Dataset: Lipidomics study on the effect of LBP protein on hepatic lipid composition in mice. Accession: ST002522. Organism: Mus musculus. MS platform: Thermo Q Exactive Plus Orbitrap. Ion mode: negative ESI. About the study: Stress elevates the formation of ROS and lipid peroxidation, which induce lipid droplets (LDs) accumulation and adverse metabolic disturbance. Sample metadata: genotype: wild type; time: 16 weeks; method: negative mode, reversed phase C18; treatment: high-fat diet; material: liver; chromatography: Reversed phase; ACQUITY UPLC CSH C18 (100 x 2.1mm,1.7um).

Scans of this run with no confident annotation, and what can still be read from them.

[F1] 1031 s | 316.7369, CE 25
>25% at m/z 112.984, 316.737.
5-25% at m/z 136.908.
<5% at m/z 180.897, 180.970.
Likely inorganic or metal-containing ion. Estimated probability 0.80. The spectrum may be mixed.

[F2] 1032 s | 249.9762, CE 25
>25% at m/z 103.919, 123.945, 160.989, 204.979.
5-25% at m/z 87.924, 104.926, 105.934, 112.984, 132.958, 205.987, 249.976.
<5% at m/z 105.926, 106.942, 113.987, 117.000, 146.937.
Likely inorganic or metal-containing ion. Estimated probability 0.80.

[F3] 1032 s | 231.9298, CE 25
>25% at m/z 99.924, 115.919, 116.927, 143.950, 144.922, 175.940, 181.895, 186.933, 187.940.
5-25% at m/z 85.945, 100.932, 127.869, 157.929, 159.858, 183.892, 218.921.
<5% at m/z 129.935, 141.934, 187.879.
Likely inorganic or metal-containing ion. Estimated probability 0.80.

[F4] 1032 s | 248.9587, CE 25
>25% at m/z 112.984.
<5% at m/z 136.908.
Likely inorganic or metal-containing ion. Estimated probability 0.65.

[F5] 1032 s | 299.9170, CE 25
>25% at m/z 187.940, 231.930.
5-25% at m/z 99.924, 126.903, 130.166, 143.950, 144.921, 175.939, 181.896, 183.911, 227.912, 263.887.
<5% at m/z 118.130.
Likely inorganic or metal-containing ion. Estimated probability 0.80.

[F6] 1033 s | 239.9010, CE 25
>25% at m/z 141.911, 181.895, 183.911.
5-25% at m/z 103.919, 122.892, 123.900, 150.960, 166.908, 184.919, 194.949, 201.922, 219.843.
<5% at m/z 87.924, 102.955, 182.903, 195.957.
Likely inorganic or metal-containing ion. Estimated probability 0.80. The spectrum may be mixed.

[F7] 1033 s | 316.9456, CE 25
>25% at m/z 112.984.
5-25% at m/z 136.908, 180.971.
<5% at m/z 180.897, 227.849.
Likely inorganic or metal-containing ion. Estimated probability 0.80.

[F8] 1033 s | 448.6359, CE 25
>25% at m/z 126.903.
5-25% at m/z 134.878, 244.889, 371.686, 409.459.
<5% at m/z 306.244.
Likely inorganic or metal-containing ion. Estimated probability 0.65.

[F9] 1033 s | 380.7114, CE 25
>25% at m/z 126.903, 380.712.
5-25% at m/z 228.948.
Likely inorganic or metal-containing ion. Estimated probability 0.65.

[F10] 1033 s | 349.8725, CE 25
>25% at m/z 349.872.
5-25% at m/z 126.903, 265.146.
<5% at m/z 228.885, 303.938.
Likely inorganic or metal-containing ion. Estimated probability 0.80.

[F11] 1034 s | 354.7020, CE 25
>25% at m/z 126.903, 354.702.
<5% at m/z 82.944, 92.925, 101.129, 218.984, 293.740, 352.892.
Likely inorganic or metal-containing ion. Estimated probability 0.80.

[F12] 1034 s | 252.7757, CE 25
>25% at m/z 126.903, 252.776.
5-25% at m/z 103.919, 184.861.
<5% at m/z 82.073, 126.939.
Likely inorganic or metal-containing ion. Estimated probability 0.80.

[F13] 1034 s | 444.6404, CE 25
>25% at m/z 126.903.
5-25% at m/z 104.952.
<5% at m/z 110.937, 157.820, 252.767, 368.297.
Likely inorganic or metal-containing ion. Estimated probability 0.80.

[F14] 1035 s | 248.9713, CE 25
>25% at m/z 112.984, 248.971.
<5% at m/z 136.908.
Likely inorganic or metal-containing ion. Estimated probability 0.80. The spectrum may be mixed.

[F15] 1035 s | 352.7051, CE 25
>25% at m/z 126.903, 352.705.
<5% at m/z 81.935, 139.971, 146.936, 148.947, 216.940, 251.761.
Likely inorganic or metal-containing ion. Estimated probability 0.80.

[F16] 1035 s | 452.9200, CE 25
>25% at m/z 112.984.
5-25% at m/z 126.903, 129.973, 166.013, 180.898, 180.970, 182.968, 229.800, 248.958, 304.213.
Likely inorganic or metal-containing ion. Estimated probability 0.80.

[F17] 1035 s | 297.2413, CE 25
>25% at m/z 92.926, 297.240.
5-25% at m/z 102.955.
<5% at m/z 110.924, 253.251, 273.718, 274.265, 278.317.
Likely inorganic or metal-containing ion. Estimated probability 0.80.

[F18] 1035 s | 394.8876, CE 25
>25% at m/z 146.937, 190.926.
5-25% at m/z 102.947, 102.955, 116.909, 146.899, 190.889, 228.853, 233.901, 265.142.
Likely inorganic or metal-containing ion. Estimated probability 0.80.

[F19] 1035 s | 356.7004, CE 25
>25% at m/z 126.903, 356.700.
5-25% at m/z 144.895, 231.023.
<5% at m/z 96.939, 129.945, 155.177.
Likely inorganic or metal-containing ion. Estimated probability 0.65.

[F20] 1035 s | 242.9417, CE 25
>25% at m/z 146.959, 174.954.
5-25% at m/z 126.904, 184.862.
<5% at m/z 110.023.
Likely inorganic or metal-containing ion. Estimated probability 0.80.

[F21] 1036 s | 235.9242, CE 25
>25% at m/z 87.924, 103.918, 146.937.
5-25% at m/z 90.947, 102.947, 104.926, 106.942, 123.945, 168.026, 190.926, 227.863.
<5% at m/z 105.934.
Likely inorganic or metal-containing ion. Estimated probability 0.80.

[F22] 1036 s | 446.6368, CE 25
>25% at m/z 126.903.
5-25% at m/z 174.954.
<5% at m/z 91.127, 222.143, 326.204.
Likely inorganic or metal-containing ion. Estimated probability 0.65.
